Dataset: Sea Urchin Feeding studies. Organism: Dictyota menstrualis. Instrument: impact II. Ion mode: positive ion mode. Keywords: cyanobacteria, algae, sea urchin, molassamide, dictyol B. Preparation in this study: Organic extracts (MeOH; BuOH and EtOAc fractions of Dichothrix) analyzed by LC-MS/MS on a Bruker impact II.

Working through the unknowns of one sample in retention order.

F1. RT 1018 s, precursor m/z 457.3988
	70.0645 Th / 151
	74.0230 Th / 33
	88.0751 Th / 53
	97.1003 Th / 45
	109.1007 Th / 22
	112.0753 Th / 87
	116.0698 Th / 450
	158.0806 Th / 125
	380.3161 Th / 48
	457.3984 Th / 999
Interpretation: Ranked ion formulas (unconfirmed): C26H53N2O4+ 0.72. The first would be C26H52N2O4 as [M+H]+. If C26H53N2O4+: peaks explained: 380.3161 C23H42NO3+, 158.0806 C7H12NO3+, 116.0698 C5H10NO2+, 112.0753 C6H10NO+, 109.1007 C8H13+, 97.1003 C7H13+, 88.0751 C4H10NO+, 74.0230 C2H4NO2+, 70.0645 C4H8N+.

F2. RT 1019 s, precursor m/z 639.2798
	465.2277 Th / 208
	480.2505 Th / 137
	503.2430 Th / 65
	521.2537 Th / 53
	537.2477 Th / 20
	547.2317 Th / 17
	565.2435 Th / 676 "C33H33N4O5+"
	580.2656 Th / 27
	607.2524 Th / 19
	639.2792 Th / 999 "precursor"
Interpretation: Best ion formula, uncertain: C36H39N4O7+.

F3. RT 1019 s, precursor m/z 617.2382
	471.2171 Th / 31
	482.2113 Th / 23 "C34H28NO2+"
	498.2045 Th / 290 "C34H28NO3+"
	525.1919 Th / 45 "C33H25N4O3+"
	527.2056 Th / 34 "C33H27N4O3+"
	529.1890 Th / 64 "C34H27NO5+•"
	531.2015 Th / 30 "C32H27N4O4+"
	543.2010 Th / 338 "C33H27N4O4+"
	545.2183 Th / 186 "C33H29N4O4+"
	617.2382 Th / 999 "precursor"
Interpretation: C36H33N4O6+; most likely C36H32N4O6 as [M+H]+. No structure assigned.
Ranked candidates for C36H32N4O6 [M+H]+: C=CC1=C(C)C2=CC3=NC(=CC4=NC(=CC5=NC(=CC1=N2)C(C)=C5CCC(=O)O)C(CCC(=O)O)=C4C)C(C)=C3C=CC(=O)C=O (in silico): 0.09; C=CC1=C(C)C2=NC1=CC1=NC(=CC3=NC4=C(C5=NC(=C2)C(C)=C5C=CC(=O)OC)C(O)(C(=O)OC)C(=O)C4=C3C)C(CC)=C1C (in silico): 0.03; something else: 0.88

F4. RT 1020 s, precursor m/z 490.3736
	73.0275 Th / 25
	86.0959 Th / 34
	104.1063 Th / 999 "C5H14NO+"
	132.1014 Th / 196 "C6H14NO2+"
	490.3727 Th / 656 "precursor"
Interpretation: [M+H]+ of C26H51NO7; a weak lead is LDGCC 16:0, CCCCCCCCCCCCCCCC(=O)OCC(O)COC(OCC[N+](C)(C)C)C(=O)[O-] or something close to it.
Ranked candidates for C26H51NO7 [M+H]+: LDGCC 16:0, CCCCCCCCCCCCCCCC(=O)OCC(O)COC(OCC[N+](C)(C)C)C(=O)[O-]: 0.42; something else: 0.58

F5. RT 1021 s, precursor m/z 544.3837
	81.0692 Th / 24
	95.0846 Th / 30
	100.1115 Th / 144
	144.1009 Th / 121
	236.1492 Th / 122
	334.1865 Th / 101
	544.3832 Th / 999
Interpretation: Ranked ion formulas (unconfirmed): C29H54NO8+ 0.79. If C29H54NO8+: assigned ions: 334.1865 C15H28NO7+, 236.1492 C10H22NO5+, 144.1009 C7H14NO2+, 100.1115 C6H14N+, 95.0846 C7H11+, 81.0692 C6H9+.

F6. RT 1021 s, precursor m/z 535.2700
	105.0691 Th / 44 "C8H9+"
	119.0852 Th / 39 "C9H11+"
	145.1016 Th / 34
	159.1162 Th / 33
	173.1320 Th / 24 "C13H17+"
	435.2534 Th / 96 "C29H31N4+"
	447.2173 Th / 88 "C29H27N4O+"
	507.2743 Th / 122 "C32H35N4O2+"
	533.2546 Th / 82
	535.2686 Th / 999 "precursor"
Interpretation: Best ion formula, uncertain: C33H35N4O3+.

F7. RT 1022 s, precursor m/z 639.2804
	465.2276 Th / 212
	480.2511 Th / 129 "C32H34NO3+"
	503.2436 Th / 69
	521.2542 Th / 60
	537.2492 Th / 19
	565.2437 Th / 713 "C33H33N4O5+"
	580.2673 Th / 26
	607.2545 Th / 17
	639.2794 Th / 999 "precursor"
Interpretation: Best ion formula, uncertain: C36H39N4O7+.

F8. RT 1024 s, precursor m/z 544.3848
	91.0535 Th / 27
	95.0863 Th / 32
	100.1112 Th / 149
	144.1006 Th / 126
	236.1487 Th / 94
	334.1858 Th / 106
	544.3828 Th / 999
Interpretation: Fragments with one fitting formula: 100.1112 C6H14N+, 91.0535 C7H7+.

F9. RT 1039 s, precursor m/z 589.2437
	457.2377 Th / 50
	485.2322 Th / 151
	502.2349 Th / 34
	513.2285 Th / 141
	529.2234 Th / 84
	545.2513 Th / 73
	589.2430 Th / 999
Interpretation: Ranked ion formulas (unconfirmed): C34H37O9+ 0.47. Neutral losses: CO2 to 545.2513, C2H4O2 to 529.2234.

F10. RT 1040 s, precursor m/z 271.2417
	81.0693 Th / 217 "C6H9+"
	107.0850 Th / 284 "C8H11+"
	119.0850 Th / 235 "C9H11+"
	135.1168 Th / 189 "C10H15+"
	145.1006 Th / 214
	147.1167 Th / 209
	149.1323 Th / 189 "C11H17+"
	159.1167 Th / 189
	269.2258 Th / 313
	271.2415 Th / 999 "precursor"
Interpretation: Composition C20H31+; not identified further.

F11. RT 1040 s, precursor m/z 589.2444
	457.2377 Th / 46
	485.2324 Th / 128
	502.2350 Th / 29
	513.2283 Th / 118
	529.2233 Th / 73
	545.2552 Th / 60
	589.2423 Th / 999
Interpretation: Ranked ion formulas (unconfirmed): C22H41N2O16+ 0.75. If C22H41N2O16+: fragments: 545.2552 C21H41N2O14+, 529.2233 C20H37N2O14+, 513.2283 C20H37N2O13+, 485.2324 C19H37N2O12+, 457.2377 C18H37N2O11+. Neutral losses: CO2 to 545.2552, C2H4O2 to 529.2233.

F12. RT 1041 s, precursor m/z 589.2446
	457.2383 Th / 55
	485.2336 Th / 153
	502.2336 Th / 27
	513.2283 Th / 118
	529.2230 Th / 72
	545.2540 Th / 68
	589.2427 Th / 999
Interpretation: Ranked ion formulas (unconfirmed): C22H41N2O16+ 0.75. If C22H41N2O16+: main product ions: 545.2540 C21H41N2O14+, 529.2230 C20H37N2O14+, 513.2283 C20H37N2O13+, 485.2336 C19H37N2O12+, 457.2383 C18H37N2O11+. Neutral losses: CO2 to 545.2540, C2H4O2 to 529.2230.

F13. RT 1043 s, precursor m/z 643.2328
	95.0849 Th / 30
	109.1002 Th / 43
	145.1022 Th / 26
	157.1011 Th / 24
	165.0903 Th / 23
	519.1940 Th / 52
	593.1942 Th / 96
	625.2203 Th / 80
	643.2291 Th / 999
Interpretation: Neutral losses: H2O to 625.2203. Fragments with one fitting formula: 109.1002 C8H13+, 95.0849 C7H11+.

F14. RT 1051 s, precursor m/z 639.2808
	109.1005 Th / 25 "C8H13+"
	421.2384 Th / 49
	465.2304 Th / 63 "C34H29N2+"
	503.2419 Th / 58
	535.2703 Th / 96
	552.2739 Th / 136 "C35H38NO5+"
	579.2598 Th / 63 "C34H35N4O5+"
	639.2794 Th / 999 "precursor"
Interpretation: Best ion formula, uncertain: C36H39N4O7+. The call may need more than this one scan.

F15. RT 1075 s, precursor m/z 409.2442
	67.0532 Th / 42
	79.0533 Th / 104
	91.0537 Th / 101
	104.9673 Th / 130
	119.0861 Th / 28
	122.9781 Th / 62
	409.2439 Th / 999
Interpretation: Fragments with one fitting formula: 119.0861 C9H11+, 91.0537 C7H7+, 79.0533 C6H7+.

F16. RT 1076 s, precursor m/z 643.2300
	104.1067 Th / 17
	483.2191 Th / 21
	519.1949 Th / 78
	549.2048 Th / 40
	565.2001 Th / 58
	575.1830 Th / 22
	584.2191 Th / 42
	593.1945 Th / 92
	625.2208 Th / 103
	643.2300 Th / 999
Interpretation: Ranked ion formulas (unconfirmed): C23H39N4O17+ 0.27. Neutral losses: H2O to 625.2208. Fragments with one fitting formula: 104.1067 C5H14NO+.

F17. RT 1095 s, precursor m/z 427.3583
	81.0688 Th / 109 "C6H9+"
	95.0848 Th / 103 "C7H11+"
	109.1005 Th / 85 "C8H13+"
	123.1177 Th / 56
	135.1155 Th / 54
	159.1162 Th / 51
	175.1113 Th / 101 "C12H15O+"
	427.3553 Th / 999 "precursor"
Interpretation: C29H47O2+; most likely C29H46O2 as [M+H]+. No structure assigned.

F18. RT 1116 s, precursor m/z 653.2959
	144.1013 Th / 22 "C7H14NO2+"
	465.2287 Th / 176 "C29H29N4O2+"
	480.2516 Th / 120 "C32H34NO3+"
	503.2433 Th / 119
	535.2719 Th / 98
	579.2601 Th / 513 "C34H35N4O5+"
	653.2957 Th / 999 "precursor"
Interpretation: C37H41N4O7+; most likely C37H40N4O7 as [M+H]+. No structure assigned.
Ranked candidates for C37H40N4O7 [M+H]+: CCC1=C(C)C2=NC1=CC1=NC3=C(C4=NC(=CC5=NC(=C2)C(CC)=C5C)C(C)C4CCC(=O)OC)C(OC)(C(=O)OC)OC(=O)C3=C1C (in silico): 0.12; C=Cc1c2[nH]c(c1C)C=C1N=C(C(=C(O)C(=O)OC)C3=NC(=CC4=NC(=C2)C(C)=C4CC)C(C)=C3C(=O)OC)C(CCC(=O)OC)C1C: 0.04; something else: 0.84

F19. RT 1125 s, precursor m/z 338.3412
	69.0695 Th / 50 "C5H9+"
	83.0854 Th / 145 "C6H11+"
	100.0753 Th / 101 "C5H10NO+"
	109.1009 Th / 76 "C8H13+"
	121.1013 Th / 76
	169.1015 Th / 51
	281.1898 Th / 125
	338.3421 Th / 999 "precursor"
Interpretation: Best ion formula, uncertain: C22H44NO+.
Ranked candidates for C22H43NO [M+H]+: 4-[(Z)-octadec-9-enyl]morpholine, CCCCCCCCC=CCCCCCCCCN1CCOCC1: 0.43; something else: 0.57

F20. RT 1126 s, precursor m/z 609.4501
	81.0692 Th / 140 "C6H9+"
	95.0853 Th / 179 "C7H11+"
	119.0856 Th / 166 "C9H11+"
	133.1007 Th / 120
	147.1170 Th / 136
	161.1321 Th / 182 "C12H17+"
	241.1962 Th / 124
	259.2057 Th / 142 "C18H27O+"
	333.2426 Th / 342 "C21H33O3+"
	609.4500 Th / 999 "precursor"
Interpretation: Best ion formula, uncertain: C39H61O5+.

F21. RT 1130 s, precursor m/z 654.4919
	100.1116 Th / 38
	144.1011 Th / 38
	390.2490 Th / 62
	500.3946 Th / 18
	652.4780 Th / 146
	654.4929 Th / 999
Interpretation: Ranked ion formulas (unconfirmed): C37H68NO8+ 0.71. The first would be C37H67NO8 as [M+H]+. If C37H68NO8+: peaks explained: 500.3946 C28H54NO6+, 390.2490 C19H36NO7+, 144.1011 C7H14NO2+, 100.1116 C6H14N+.

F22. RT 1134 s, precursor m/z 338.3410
	69.0692 Th / 67 "C5H9+"
	81.0694 Th / 61 "C6H9+"
	83.0850 Th / 143 "C6H11+"
	93.0694 Th / 53 "C7H9+"
	95.0851 Th / 84 "C7H11+"
	97.1009 Th / 118 "C7H13+"
	100.0753 Th / 56 "C5H10NO+"
	303.3042 Th / 75 "C22H39+"
	321.3151 Th / 190 "C22H41O+"
	338.3415 Th / 999 "precursor"
Interpretation: C22H44NO+; most likely C22H43NO as [M+H]+. No structure assigned.

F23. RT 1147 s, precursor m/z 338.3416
	69.0691 Th / 62 "C5H9+"
	83.0850 Th / 142 "C6H11+"
	95.0853 Th / 105 "C7H11+"
	97.1012 Th / 95 "C7H13+"
	107.0852 Th / 78 "C8H11+"
	114.0918 Th / 75 "C6H12NO+"
	135.1158 Th / 50 "C10H15+"
	321.3152 Th / 204 "C22H41O+"
	338.3418 Th / 999 "precursor"
Interpretation: C22H44NO+; most likely C22H43NO as [M+H]+. No structure assigned.

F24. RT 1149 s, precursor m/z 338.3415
	69.0690 Th / 82 "C5H9+"
	83.0849 Th / 222 "C6H11+"
	95.0852 Th / 111 "C7H11+"
	97.1007 Th / 171 "C7H13+"
	107.0849 Th / 88 "C8H11+"
	114.0908 Th / 77 "C6H12NO+"
	135.1164 Th / 66 "C10H15+"
	281.1913 Th / 83
	321.3153 Th / 171 "C22H41O+"
	338.3409 Th / 999 "precursor"
Interpretation: C22H44NO+; most likely C22H43NO as [M+H]+. No structure assigned.

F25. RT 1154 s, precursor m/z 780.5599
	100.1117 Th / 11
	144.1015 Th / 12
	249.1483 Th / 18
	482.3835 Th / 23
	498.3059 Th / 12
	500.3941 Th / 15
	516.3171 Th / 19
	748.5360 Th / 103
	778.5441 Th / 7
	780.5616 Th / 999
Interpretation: Fragments with one fitting formula: 144.1015 C7H14NO2+, 100.1117 C6H14N+.

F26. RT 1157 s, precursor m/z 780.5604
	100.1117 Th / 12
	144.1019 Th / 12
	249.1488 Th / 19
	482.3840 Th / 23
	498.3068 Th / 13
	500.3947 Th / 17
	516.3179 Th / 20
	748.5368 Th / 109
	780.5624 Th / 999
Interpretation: Fragments with one fitting formula: 144.1019 C7H14NO2+, 100.1117 C6H14N+.

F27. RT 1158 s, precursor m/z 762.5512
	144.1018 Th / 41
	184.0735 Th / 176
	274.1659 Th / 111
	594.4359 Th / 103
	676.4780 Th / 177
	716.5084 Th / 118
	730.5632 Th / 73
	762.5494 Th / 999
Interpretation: Neutral losses: C2H6O to 716.5084. Fragments with one fitting formula: 144.1018 C7H14NO2+.

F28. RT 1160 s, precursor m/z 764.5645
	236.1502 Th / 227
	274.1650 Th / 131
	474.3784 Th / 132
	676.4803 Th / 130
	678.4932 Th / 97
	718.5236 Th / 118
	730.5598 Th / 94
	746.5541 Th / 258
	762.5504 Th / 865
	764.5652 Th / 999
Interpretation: Neutral losses: H2O to 746.5541, C2H6O to 718.5236.

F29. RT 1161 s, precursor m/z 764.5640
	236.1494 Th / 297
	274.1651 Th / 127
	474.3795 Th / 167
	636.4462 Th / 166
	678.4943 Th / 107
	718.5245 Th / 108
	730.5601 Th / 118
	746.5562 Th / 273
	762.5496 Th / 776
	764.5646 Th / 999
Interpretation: No confident match or formula.

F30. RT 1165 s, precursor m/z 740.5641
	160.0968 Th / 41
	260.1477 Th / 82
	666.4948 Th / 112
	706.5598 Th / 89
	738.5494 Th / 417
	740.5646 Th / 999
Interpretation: Ranked ion formulas (unconfirmed): C42H78NO9+ 0.53. The first would be C42H77NO9 as [M+H]+. If C42H78NO9+: fragment formulas: 666.4948 C38H68NO8+, 260.1477 C12H22NO5+, 160.0968 C7H14NO3+.

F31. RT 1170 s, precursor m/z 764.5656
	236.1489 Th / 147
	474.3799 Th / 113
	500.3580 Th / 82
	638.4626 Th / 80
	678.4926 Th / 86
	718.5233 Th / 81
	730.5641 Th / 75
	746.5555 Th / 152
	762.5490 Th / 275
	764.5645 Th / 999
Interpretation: Neutral losses: H2O to 746.5555, C2H6O to 718.5233.

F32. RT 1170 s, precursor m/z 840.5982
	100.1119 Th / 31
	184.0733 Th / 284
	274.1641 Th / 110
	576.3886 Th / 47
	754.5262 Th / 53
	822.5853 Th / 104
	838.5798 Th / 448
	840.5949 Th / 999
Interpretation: Neutral losses: H2O to 822.5853. Fragments with one fitting formula: 100.1119 C6H14N+.

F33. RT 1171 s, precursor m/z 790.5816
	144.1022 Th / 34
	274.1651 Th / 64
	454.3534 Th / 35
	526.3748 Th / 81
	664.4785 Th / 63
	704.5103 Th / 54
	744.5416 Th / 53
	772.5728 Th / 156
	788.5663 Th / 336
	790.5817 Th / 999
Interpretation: Neutral losses: H2O to 772.5728, C2H6O to 744.5416. Fragments with one fitting formula: 144.1022 C7H14NO2+.

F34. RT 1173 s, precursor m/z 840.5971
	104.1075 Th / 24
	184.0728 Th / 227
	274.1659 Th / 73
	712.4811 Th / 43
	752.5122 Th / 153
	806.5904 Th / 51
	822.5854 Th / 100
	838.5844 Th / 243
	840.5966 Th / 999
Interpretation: Neutral losses: H2O to 822.5854. Fragments with one fitting formula: 104.1075 C5H14NO+.
